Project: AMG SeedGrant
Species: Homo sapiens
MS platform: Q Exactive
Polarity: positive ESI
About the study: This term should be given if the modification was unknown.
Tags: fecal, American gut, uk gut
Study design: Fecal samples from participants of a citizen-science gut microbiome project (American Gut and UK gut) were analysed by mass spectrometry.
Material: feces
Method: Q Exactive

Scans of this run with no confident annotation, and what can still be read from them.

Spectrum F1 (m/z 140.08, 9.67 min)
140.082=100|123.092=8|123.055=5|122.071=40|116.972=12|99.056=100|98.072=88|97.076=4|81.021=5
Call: Low-mass fragments fit 122.071 C6H8N3+.

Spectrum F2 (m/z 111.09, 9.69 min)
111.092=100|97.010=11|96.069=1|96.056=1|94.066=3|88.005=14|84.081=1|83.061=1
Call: No confident match or formula.

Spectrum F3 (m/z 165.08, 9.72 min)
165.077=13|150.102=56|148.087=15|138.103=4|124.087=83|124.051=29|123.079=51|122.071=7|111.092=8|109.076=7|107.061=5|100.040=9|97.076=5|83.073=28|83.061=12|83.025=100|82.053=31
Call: Low-mass fragments fit 100.040 C4H6NO2+.
